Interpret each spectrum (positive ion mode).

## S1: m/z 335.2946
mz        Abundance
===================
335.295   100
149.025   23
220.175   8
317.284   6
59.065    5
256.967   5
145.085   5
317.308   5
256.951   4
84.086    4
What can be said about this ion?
Likely formula C22H38O2 ([M+H]+, ion C22H39O2+). RT 128 s.

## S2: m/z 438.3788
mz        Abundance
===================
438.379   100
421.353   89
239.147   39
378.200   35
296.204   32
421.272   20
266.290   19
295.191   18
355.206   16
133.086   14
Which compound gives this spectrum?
Likely formula C23H48O6 ([M+NH4]+, ion C23H52NO6+). RT 133 s.

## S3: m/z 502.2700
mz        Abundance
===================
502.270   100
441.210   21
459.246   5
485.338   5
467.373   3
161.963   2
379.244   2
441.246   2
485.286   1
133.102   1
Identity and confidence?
Best ion formula, uncertain: C23H46KNO6P+. This ion alone may not settle the call. RT 133 s.

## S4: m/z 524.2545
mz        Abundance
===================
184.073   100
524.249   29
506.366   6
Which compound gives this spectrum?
Best ion formula, uncertain: C23H44NO8P2+. This ion alone may not settle the call. Estimated probability 0.60. RT 134 s.
Assigned peaks: 184.073 = C5H15NO4P+ | 524.249 = precursor

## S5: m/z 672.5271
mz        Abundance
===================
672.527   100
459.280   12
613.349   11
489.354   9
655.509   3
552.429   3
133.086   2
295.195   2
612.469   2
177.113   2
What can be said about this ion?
Best ion formula, uncertain: C34H74NO11+. This spectrum alone may not be enough to confirm it. RT 134 s.

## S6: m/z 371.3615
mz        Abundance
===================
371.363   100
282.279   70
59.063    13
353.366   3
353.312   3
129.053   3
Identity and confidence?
Ranked ion formulas (unconfirmed): C22H47N2O2+ 0.21. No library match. RT 141 s.

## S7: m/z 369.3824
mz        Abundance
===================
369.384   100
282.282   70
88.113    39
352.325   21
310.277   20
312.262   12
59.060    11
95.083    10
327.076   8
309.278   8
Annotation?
Fragments with one fitting formula: 59.060 C2H7N2+. Formula: undetermined. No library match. RT 144 s.

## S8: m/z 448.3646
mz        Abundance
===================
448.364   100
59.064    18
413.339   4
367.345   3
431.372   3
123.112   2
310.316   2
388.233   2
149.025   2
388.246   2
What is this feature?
Best ion formula, uncertain: C24H50NO6+. This scan alone may not settle the call. RT 146 s.

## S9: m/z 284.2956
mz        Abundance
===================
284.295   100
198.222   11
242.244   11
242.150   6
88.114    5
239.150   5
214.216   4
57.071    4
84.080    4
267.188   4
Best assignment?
Likely formula C18H37NO ([M+H]+, ion C18H38NO+). RT 148 s.

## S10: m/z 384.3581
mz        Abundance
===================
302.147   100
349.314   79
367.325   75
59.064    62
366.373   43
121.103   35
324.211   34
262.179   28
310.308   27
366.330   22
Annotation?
Formula: undetermined. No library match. RT 149 s.

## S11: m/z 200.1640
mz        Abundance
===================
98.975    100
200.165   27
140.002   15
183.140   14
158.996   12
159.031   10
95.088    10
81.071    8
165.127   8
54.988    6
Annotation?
Best ion formula, uncertain: C11H22NO2+. This spectrum alone may not be enough to confirm it. Some main peaks are unassigned, so the spectrum may be mixed. RT 151 s.

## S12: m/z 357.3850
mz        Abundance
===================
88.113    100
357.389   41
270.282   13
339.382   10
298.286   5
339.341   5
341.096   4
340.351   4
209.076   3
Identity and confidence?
Fragments with one fitting formula: 88.113 C5H14N+. Ranked ion formulas (unconfirmed): C22H49N2O+ 0.09. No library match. RT 156 s.

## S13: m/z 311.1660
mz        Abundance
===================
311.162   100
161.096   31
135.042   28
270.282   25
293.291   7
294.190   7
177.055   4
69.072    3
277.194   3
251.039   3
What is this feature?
Tentatively Avobenzone, COc1ccc(C(=O)CC(=O)c2ccc(C(C)(C)C)cc2)cc1 (C20H22O3, [M+H]+). RT 158 s.

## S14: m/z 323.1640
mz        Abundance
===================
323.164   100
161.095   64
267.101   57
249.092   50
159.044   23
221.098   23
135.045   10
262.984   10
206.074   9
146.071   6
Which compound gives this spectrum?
Best ion formula, uncertain: C21H23O3+. Estimated probability 0.78. RT 158 s.
Assigned peaks: 135.045 = C8H7O2+ | 159.044 = C10H7O2+ | 161.095 = C11H13O+ | 206.074 = C15H10O+• | 249.092 = C17H13O2+ loss of C4H10O | 267.101 = C17H15O3+ loss of C4H8 | 323.164 = precursor

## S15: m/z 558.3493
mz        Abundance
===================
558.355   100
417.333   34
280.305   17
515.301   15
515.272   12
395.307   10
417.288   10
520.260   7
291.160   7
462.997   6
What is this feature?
Losses from the precursor: C2H8NO4P to 417.333. Formula: undetermined. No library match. RT 159 s.

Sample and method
Organism or sample type: Mus musculus
Treatment: control diet
Time: 24 weeks of age
Material: dorsal root ganglia
Strain: C57BL/6
Project: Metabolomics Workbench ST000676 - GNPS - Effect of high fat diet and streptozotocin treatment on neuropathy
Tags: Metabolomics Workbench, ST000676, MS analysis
